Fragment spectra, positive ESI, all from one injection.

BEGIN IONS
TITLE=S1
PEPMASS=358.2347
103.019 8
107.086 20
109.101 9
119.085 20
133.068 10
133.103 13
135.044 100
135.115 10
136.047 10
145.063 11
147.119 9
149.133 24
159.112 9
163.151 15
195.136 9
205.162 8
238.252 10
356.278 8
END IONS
Best ion formula, uncertain: C22H32NO3+. A better scan would help confirm this. (p = 0.78). Observed at 543 s.
Peak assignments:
  107.086 = C8H11+
  109.101 = C8H13+
  119.085 = C9H11+
  135.044 = C8H7O2+
  149.133 = C11H17+

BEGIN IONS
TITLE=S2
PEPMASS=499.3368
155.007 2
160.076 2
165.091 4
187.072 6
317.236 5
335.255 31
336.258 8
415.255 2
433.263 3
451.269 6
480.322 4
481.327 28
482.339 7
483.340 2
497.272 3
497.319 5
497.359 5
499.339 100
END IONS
Best ion formula, uncertain: C31H47O5+. A better scan would help confirm this. Observed at 547 s.

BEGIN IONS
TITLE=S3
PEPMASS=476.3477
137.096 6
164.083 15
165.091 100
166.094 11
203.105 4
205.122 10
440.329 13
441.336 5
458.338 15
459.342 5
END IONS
Candidate ion formulas, none certain: C27H46N3O4+, score 0.17. Losses from the precursor: H2O to 458.338, 2 H2O to 440.329. By mass alone: 137.096 C9H13O+. Observed at 547 s.

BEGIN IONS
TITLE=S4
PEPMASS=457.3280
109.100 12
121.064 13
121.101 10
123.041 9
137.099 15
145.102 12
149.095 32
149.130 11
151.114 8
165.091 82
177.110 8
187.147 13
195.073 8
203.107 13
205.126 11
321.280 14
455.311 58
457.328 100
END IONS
By mass alone: 145.102 C11H13+, 121.101 C9H13+. Observed at 560 s.

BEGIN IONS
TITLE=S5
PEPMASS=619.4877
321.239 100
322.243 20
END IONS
Best ion formula, uncertain: C36H68NaO6+. (p = 0.82). Observed at 564 s.
Peak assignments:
  321.239 = C18H34NaO3+

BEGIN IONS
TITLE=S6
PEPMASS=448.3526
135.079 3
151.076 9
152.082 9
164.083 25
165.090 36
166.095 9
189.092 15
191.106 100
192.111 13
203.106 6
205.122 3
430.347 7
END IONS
Candidate ion formulas, none certain: C24H51NO4P+, score 0.19. By mass alone: 151.076 C9H11O2+. Observed at 595 s.

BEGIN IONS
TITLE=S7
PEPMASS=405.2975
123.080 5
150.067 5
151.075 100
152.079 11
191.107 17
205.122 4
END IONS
[M+H]+ of C25H40O4; probably 11'-Carboxy-gamma-chromanol, Cc1c(O)cc2c(c1C)OC(C)(CCCC(C)CCCC(C)CCC(=O)O)CC2 or a near isomer. (p = 0.71). Observed at 603 s.
Peak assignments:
  123.080 = C8H11O+
  151.075 = C9H11O2+
  191.107 = C12H15O2+
Structure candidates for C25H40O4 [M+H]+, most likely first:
  11'-Carboxy-gamma-chromanol, Cc1c(O)cc2c(c1C)OC(C)(CCCC(C)CCCC(C)CCC(=O)O)CC2 (71%)
  none of these (29%)

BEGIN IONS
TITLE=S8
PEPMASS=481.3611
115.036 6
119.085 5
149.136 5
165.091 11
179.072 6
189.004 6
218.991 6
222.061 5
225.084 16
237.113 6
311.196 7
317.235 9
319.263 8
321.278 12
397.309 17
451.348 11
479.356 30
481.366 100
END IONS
Reads as siloxane background ion. A better scan would help confirm this. (p = 0.87). Observed at 624 s.

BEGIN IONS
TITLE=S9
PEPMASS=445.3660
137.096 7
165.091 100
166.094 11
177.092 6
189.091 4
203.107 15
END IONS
Ion C29H49O3+, likely [M+H]+ of C29H48O3; structure open. Likely class: Prenol lipids. (p = 0.89). Observed at 629 s.
Peak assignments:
  137.096 = C9H13O+
  165.091 = C10H13O2+
  177.092 = C11H13O2+
  189.091 = C12H13O2+
  203.107 = C13H15O2+
Structure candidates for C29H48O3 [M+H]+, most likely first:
  Cc1c(C)c2c(c(C)c1O)CCC(C)(CCCC(C)CCCC(C)CCCC(C)C=O)O2 (in silico) (9%)
  Cc1c(C)c2c(c(C)c1O)CCC(C)(CCCC(C)CCCC(C)CCCC1(C)CO1)O2 (in silico) (4%)
  Cc1c(C)c2c(c(C)c1O)CC(=O)C(C)(CCCC(C)CCCC(C)CCCC(C)C)O2 (3%)
  none of these (84%)

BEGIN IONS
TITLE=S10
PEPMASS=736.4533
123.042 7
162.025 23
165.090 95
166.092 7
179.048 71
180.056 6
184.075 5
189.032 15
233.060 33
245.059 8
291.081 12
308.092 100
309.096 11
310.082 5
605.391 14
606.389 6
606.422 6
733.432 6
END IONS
Ion C39H66N3O8S+, likely [M+H]+ of C39H65N3O8S; structure open. (p = 0.88). Observed at 640 s.
Peak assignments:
  162.025 = C8H6N2S+•
  165.090 = C10H13O2+
  180.056 = C11H6N3+
  189.032 = C6H9N2O3S+
  233.060 = C16H9O2+
  310.082 = C16H12N3O4+
  606.389 = C36H52N3O5+ loss of C3H14O3S

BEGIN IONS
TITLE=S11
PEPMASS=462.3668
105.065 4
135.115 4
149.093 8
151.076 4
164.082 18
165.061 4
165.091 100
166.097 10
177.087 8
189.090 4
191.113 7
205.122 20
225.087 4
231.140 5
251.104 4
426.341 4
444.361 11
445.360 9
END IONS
Candidate ion formulas, none certain: C27H48N3O3+, score 0.26. By mass alone: 165.091 C10H13O2+. Observed at 661 s.

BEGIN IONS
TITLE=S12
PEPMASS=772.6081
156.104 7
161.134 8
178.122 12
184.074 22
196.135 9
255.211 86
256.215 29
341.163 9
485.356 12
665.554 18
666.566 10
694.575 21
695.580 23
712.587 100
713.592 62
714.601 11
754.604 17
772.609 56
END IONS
Losses from the precursor: C2H4O2 to 712.587. Observed at 727 s.

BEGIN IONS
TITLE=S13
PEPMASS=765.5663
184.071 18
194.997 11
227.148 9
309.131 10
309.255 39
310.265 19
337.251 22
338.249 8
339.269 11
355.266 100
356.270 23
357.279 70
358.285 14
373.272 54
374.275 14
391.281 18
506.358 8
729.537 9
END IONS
Best ion formula, uncertain: C48H77O7+. Observed at 757 s.

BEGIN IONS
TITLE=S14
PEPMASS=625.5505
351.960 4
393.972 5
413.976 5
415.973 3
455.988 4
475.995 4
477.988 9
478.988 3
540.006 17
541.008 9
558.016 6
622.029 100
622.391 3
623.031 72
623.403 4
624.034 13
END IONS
Ion formula C37H73N2O5+; adduct and structure open. Much of the strong signal is not assigned to this ion. Observed at 760 s.

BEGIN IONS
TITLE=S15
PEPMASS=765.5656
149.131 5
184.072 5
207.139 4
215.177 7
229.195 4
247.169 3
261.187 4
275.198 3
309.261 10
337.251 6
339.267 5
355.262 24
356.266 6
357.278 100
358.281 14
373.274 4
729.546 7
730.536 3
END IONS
Ion C48H77O7+, likely [M+H]+ of C48H76O7; structure open. A better scan would help confirm this. (p = 0.70). Observed at 784 s.
Peak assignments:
  149.131 = C11H17+
  337.251 = C24H33O+
  339.267 = C24H35O+
  355.262 = C24H35O2+
  357.278 = C24H37O2+
  729.546 = C48H73O5+ loss of 2 H2O
Structure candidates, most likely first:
  CC(CCC(=O)OC1CCC2(C)C(C1)CC(O)C1C2CCC2(C)C(C(C)CCC(=O)O)CCC12)C1CCC2C3C(=O)CC4CC(O)CCC4(C)C3CCC12C as [M+H]+ (16%)
  CC(CCC(=O)O)C1CCC2C3C(O)CC4CC(OC(=O)CCC(C)C5CCC6C7C(O)CC8CC(O)CCC8(C)C7CC(O)C56C)CCC4(C)C3CCC12C as [M+H-H2O]+ (6%)
  none of these (78%)

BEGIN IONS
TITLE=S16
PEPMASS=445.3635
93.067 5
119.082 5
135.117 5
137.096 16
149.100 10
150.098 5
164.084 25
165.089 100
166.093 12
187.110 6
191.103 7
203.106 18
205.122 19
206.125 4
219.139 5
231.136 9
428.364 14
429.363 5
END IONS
Best ion formula, uncertain: C29H49O3+. Much of the strong signal is not assigned to this ion. Observed at 786 s.

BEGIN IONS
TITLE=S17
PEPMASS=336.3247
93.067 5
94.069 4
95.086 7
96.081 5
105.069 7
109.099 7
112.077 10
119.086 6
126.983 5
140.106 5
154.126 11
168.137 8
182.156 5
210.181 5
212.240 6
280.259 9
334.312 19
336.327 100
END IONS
Best ion formula, uncertain: C22H42NO+. Observed at 794 s.

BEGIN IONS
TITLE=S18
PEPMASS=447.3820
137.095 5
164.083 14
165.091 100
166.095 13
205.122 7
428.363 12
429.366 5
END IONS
[M+H]+ of C29H50O3; a weak lead is Cc1c(C)c2c(c(C)c1O)CCC(C)(CCCC(C)CC(O)CC(C)CCCC(C)C)O2 or something close to it. Likely class: Prenol lipids. (p = 0.52). Observed at 796 s.
Peak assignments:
  164.083 = C10H12O2+•
  165.091 = C10H13O2+
  205.122 = C13H17O2+
  428.363 = C29H48O2+•
Structure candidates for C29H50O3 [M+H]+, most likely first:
  13-hydroxy-alpha-tocopherol, Cc1c(C)c2c(c(C)c1O)CCC(C)(CCCC(C)CCCC(C)CCCC(C)CO)O2 (30%)
  Cc1c(C)c2c(c(C)c1O)CCC(C)(CCCC(C)CC(O)CC(C)CCCC(C)C)O2 (11%)
  Cc1c(C)c2c(c(C)c1O)CCC(C)(CCCC(C)CCCC(C)CCCC(C)(C)O)O2 (6%)
  Tocopherylquinone, CC1=C(C)C(=O)C(CCC(C)(O)CCCC(C)CCCC(C)CCCC(C)C)=C(C)C1=O (3%)
  none of these (50%)

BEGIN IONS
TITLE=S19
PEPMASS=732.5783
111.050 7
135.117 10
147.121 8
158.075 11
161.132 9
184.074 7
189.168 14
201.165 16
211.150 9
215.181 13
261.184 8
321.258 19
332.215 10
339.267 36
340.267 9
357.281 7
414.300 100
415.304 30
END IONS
Ion C44H78NO7+, likely [M+H]+ of C44H77NO7; structure open. (p = 0.80). Observed at 842 s.
Peak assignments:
  135.117 = C10H15+
  161.132 = C12H17+
  261.184 = C17H25O2+
  321.258 = C24H33+
  339.267 = C24H35O+
  414.300 = C26H40NO3+
Structure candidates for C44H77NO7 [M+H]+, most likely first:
  CCCCCCC(O)CCCCCCCCCCC(=O)OC1CCC2(C)C(CCC3C2CC(O)C2(C)C(C(C)CCC(=O)NCC(=O)O)CCC32)C1 (in silico) (16%)
  none of these (84%)

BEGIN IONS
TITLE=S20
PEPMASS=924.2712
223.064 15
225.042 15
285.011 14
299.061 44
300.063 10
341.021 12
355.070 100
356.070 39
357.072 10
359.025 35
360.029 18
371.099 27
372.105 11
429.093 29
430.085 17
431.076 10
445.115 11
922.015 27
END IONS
Reads as siloxane background ion. (p = 0.95). Observed at 888 s.

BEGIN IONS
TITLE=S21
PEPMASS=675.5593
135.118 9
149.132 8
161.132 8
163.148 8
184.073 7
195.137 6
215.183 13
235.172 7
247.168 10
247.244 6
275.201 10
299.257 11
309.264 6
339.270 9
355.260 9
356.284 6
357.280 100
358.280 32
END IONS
By mass alone: 163.148 C12H19+, 161.132 C12H17+, 149.132 C11H17+. Observed at 900 s.

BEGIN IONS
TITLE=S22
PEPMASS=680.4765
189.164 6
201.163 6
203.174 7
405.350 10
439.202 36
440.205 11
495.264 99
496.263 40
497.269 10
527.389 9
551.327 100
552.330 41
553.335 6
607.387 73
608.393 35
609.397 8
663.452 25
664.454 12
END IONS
Likely Tris(2,4-di-tert-butylphenyl)phosphate, CC(C)(C)c1ccc(OP(=O)(Oc2ccc(C(C)(C)C)cc2C(C)(C)C)Oc2ccc(C(C)(C)C)cc2C(C)(C)C)c(C(C)(C)C)c1 (C42H63O4P, [M+NH4]+). Likely class: Organic phosphoric acids and derivatives. (p = 0.79). Observed at 913 s.
Peak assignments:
  189.164 = C14H21+
  201.163 = C15H21+
  439.202 = C26H32O4P+
  495.264 = C30H40O4P+ loss of C12H27N
  551.327 = C34H48O4P+ loss of C8H19N
  663.452 = C42H64O4P+ loss of NH3
Structure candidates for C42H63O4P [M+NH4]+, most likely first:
  Tris(2,4-di-tert-butylphenyl)phosphate, CC(C)(C)c1ccc(OP(=O)(Oc2ccc(C(C)(C)C)cc2C(C)(C)C)Oc2ccc(C(C)(C)C)cc2C(C)(C)C)c(C(C)(C)C)c1 (79%)
  none of these (21%)

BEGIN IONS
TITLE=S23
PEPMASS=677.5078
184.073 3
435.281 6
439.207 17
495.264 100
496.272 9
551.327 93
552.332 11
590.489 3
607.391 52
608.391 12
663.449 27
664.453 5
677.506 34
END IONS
Best ion formula, uncertain: C37H70N2NaO7+. This ion alone may not settle the call. Much of the strong signal is not assigned to this ion. Observed at 915 s.

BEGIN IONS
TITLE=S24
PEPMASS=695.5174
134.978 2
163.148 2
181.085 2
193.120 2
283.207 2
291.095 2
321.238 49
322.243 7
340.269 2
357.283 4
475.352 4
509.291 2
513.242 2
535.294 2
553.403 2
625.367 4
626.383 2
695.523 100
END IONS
Best ion formula, uncertain: C42H72NaO6+. This ion alone may not settle the call. (p = 0.86). Observed at 933 s.
Peak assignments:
  163.148 = C12H19+
  321.238 = C18H34NaO3+
  475.352 = C31H48NaO2+
  695.523 = C42H72NaO6+ precursor

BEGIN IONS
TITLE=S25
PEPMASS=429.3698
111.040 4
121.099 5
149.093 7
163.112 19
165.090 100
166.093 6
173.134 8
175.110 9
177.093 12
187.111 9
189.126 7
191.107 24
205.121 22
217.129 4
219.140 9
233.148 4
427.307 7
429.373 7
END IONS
Ion formula C29H49O2+; adduct and structure open. A better scan would help confirm this. (p = 0.96). Observed at 976 s.
Peak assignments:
  163.112 = C11H15O+
  165.090 = C10H13O2+
  187.111 = C13H15O+
  189.126 = C13H17O+
  191.107 = C12H15O2+
  205.121 = C13H17O2+
  429.373 = C29H49O2+ precursor
Structure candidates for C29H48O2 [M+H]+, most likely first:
  Cc1c(C)c2c(c(C)c1O)CCC(C)(C=CCC(C)CCCC(C)CCCC(C)C)O2 (23%)
  none of these (77%)

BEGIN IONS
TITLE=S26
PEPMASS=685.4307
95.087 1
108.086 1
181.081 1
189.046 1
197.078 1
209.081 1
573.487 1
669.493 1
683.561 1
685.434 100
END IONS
Best ion formula, uncertain: C42H63NaO4P+. This ion alone may not settle the call. Observed at 995 s.

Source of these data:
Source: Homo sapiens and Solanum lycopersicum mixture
Mass spectrometer: maXis
Serum percent: 25
Material: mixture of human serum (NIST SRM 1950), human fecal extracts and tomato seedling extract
Extract: 70/30 methanol/water, SPE Oasis HLB
Dataset: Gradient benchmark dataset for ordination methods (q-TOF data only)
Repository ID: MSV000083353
